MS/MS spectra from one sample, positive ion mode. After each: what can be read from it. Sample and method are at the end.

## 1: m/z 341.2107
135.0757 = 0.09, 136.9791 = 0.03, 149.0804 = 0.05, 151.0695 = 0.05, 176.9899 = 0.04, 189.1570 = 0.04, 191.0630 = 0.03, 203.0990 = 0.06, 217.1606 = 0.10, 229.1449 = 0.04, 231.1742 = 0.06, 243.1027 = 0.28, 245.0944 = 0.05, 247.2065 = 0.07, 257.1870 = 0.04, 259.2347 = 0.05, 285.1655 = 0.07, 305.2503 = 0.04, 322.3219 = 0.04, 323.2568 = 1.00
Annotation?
Ion formula C22H29O3+; adduct and structure open. This scan alone may not settle the call. Some main peaks are unassigned, so the spectrum may be mixed. The spectrum may be mixed. Elutes at 84.9 min. Collision energy 35.

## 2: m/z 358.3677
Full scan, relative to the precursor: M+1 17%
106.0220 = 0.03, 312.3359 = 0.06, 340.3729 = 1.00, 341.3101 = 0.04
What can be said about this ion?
Best ion formula, uncertain: C22H48NO2+. Some main peaks are unassigned, so the spectrum may be mixed. Elutes at 84.9 min. Collision energy 35.

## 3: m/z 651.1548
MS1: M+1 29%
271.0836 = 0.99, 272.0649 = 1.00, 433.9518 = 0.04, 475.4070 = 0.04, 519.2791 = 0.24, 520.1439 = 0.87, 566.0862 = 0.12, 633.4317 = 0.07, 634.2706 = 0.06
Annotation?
Ion formula C29H31O17+; adduct and structure open. This scan alone may not settle the call. Elutes at 85.0 min. Collision energy 35.

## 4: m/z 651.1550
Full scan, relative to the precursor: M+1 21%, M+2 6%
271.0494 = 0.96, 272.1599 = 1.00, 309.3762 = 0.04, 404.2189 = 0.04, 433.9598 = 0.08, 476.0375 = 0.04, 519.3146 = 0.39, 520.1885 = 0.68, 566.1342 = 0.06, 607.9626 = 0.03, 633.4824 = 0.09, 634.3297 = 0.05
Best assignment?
Ion formula C29H31O17+; adduct and structure open. This scan alone may not settle the call. Some main peaks are unassigned, so the spectrum may be mixed. Elutes at 85.0 min. Collision energy 35.

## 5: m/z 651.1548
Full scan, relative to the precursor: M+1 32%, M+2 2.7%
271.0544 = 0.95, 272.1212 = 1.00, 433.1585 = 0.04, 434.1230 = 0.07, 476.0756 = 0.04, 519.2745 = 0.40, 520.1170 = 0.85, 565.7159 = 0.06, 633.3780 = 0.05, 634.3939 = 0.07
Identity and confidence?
Ion formula C29H31O17+; adduct and structure open. This scan alone may not settle the call. Elutes at 85.0 min. Collision energy 35.

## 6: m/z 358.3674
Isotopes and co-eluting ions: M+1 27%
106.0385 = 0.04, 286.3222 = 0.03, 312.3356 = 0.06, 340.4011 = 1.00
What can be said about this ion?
Best ion formula, uncertain: C22H48NO2+. Some main peaks are unassigned, so the spectrum may be mixed. Elutes at 85.4 min. Collision energy 35.

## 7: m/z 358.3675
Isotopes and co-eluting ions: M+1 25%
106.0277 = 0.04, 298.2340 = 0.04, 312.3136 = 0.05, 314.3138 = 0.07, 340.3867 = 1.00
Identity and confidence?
Best ion formula, uncertain: C22H48NO2+. Some main peaks are unassigned, so the spectrum may be mixed. Elutes at 85.5 min. Collision energy 35.

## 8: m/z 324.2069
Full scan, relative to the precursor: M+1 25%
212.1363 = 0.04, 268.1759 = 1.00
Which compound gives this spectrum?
Ion formula C20H26N3O+; adduct and structure open. This scan alone may not settle the call. Some main peaks are unassigned, so the spectrum may be mixed. Elutes at 85.5 min. Collision energy 35.

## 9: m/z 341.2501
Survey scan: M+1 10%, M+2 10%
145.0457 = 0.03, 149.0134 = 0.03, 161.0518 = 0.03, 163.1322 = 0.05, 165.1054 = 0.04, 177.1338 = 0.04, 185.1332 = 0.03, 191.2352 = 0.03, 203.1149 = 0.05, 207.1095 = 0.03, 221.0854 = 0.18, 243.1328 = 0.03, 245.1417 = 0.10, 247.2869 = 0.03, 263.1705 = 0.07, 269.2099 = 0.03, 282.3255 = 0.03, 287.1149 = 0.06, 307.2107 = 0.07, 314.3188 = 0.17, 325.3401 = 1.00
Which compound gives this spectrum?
Best ion formula, uncertain: C20H37O2S+. This scan alone may not settle the call. Some main peaks are unassigned, so the spectrum may be mixed. Elutes at 85.6 min. Collision energy 35.

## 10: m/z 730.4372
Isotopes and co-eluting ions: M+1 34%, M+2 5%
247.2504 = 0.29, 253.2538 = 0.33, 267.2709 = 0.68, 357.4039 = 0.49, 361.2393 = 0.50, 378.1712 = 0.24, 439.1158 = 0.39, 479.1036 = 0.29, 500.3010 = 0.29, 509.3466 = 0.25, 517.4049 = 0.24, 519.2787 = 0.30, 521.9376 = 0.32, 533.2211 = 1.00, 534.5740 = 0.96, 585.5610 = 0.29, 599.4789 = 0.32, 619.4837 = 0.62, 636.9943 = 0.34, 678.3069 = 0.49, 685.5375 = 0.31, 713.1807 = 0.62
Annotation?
Best ion formula, uncertain: C37H64NO13+. Some main peaks are unassigned, so the spectrum may be mixed. Elutes at 85.7 min. Collision energy 35.

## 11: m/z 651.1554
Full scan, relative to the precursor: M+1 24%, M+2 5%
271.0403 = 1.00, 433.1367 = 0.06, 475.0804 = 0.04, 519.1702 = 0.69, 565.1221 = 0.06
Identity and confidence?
Formula candidates: C21H37N2O17P2+, score 0.57. If right, neutral C21H36N2O17P2, [M+H]+. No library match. Elutes at 85.7 min. Collision energy 35.

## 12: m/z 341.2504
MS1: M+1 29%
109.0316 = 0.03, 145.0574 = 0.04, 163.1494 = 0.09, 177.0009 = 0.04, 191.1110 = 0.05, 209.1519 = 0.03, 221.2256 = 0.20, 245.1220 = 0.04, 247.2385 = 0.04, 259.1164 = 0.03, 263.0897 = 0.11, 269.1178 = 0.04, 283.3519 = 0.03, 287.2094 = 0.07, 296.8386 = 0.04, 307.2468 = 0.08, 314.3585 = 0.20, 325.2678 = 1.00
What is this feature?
Best ion formula, uncertain: C20H37O2S+. This scan alone may not settle the call. Some main peaks are unassigned, so the spectrum may be mixed. Elutes at 85.8 min. Collision energy 35.

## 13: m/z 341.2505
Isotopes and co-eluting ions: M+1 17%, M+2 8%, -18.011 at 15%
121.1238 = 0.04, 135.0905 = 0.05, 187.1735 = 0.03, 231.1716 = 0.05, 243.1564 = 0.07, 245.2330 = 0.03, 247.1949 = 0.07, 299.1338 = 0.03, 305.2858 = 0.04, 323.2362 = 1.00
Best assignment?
Best ion formula, uncertain: C20H37O2S+. This scan alone may not settle the call. Elutes at 85.8 min. Collision energy 35.

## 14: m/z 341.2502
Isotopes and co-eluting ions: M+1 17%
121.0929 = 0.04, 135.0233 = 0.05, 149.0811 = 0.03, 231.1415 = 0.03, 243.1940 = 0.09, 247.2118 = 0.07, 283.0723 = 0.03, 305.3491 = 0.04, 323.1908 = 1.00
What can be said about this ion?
Best ion formula, uncertain: C20H37O2S+. This scan alone may not settle the call. Some main peaks are unassigned, so the spectrum may be mixed. Elutes at 85.8 min. Collision energy 35.

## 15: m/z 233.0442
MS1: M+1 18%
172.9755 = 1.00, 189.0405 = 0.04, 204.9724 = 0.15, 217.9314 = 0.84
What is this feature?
Reads as inorganic or metal-containing ion. Elutes at 86.2 min. Collision energy 35.

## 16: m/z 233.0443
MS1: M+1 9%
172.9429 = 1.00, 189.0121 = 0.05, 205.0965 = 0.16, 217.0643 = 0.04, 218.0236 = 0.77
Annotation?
Reads as inorganic or metal-containing ion. This scan alone may not settle the call. Elutes at 86.2 min. Collision energy 35.

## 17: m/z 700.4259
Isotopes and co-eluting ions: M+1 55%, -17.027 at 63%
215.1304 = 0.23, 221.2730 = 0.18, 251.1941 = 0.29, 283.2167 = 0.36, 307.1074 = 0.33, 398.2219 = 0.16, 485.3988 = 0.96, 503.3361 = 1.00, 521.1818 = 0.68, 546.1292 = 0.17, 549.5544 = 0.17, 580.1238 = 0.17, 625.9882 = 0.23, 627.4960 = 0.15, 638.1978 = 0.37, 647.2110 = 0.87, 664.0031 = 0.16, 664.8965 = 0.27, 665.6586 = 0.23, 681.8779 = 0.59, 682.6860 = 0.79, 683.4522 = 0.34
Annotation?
Best ion formula, uncertain: C36H62NO12+. Some main peaks are unassigned, so the spectrum may be mixed. Elutes at 86.3 min. Collision energy 35.

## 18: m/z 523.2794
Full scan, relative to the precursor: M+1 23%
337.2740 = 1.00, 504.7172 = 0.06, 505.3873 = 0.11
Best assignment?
Formula candidates: C30H39N2O6+, score 0.20. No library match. Elutes at 86.4 min. Collision energy 35.

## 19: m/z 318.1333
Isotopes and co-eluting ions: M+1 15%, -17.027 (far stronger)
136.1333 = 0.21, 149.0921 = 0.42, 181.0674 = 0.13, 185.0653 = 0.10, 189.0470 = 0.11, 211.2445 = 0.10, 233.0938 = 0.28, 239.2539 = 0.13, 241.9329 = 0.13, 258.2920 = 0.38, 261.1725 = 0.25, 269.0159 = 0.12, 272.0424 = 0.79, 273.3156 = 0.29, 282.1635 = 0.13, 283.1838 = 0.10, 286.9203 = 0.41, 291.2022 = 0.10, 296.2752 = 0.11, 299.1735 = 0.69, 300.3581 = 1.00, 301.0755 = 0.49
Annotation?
No confident formula. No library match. Elutes at 86.6 min. Collision energy 35.

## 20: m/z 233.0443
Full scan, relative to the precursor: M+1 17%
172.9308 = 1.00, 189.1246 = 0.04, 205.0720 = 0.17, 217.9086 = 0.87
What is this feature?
Reads as inorganic or metal-containing ion. Elutes at 86.6 min. Collision energy 35.

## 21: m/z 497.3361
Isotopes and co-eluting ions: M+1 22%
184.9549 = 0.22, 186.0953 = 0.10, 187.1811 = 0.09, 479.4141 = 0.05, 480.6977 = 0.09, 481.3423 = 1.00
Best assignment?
Formula candidates: C22H49N4O6S+, score 0.18. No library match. Elutes at 86.7 min. Collision energy 35.

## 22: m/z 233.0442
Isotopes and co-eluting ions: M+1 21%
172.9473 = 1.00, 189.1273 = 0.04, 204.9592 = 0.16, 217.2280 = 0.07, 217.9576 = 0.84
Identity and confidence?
Reads as inorganic or metal-containing ion. Elutes at 86.7 min. Collision energy 35.

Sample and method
Listed for the study as a whole: Petroselinum crispum, blank sample
Acquired on: LTQ-FT (Thermo Fisher Scientific)
Sample metadata: tissue: shoot; organism: Petroselinum crispum; treatment: greenhouse grown, 15N labeled; cultivar: Paramount
Study: LC-MS analysis of parsley
